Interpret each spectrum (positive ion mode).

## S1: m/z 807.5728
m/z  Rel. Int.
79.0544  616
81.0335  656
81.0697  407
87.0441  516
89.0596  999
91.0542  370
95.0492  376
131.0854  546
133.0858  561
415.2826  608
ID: The ion is C48H80NaO8+. This scan alone may not settle the call. It comes off at 339 s.
Assigned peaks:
131.0854: C10H11+
95.0492: C6H7O+
91.0542: C7H7+
87.0441: C4H7O2+
81.0697: C6H9+
81.0335: C5H5O+
79.0544: C6H7+

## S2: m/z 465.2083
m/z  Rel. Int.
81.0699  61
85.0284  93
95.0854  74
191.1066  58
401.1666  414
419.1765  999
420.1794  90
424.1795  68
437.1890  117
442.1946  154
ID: Fragments with one fitting formula: 95.0854 C7H11+, 85.0284 C4H5O2+, 81.0699 C6H9+. Formula candidates: C19H33N2O11+ (score 0.13, explains 78%). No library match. It comes off at 340 s.

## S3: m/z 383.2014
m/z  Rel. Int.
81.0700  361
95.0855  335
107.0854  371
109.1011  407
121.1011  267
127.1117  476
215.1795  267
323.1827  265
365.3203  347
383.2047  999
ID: Likely formula C18H32O7 ([M+Na]+, ion C18H32NaO7+). This scan alone may not settle the call. It comes off at 340 s.
Assigned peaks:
383.2047: C18H32NaO7+ (precursor)
323.1827: C16H28NaO5+ (loss of C2H4O2)
215.1795: C16H23+
127.1117: C8H15O+
121.1011: C9H13+
109.1011: C8H13+
107.0854: C8H11+
95.0855: C7H11+
81.0700: C6H9+

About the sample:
Source: Homo sapiens
Instrument: Q Exactive
Study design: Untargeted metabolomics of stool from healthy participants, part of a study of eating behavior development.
Clinical group: healthy
Method: C18 RP-UHPLC, Q Exactive, positive mode
Extract: ethanol-water (9:1)
Material: stool
Title: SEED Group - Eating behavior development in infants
Keywords: Metabolomics
MassIVE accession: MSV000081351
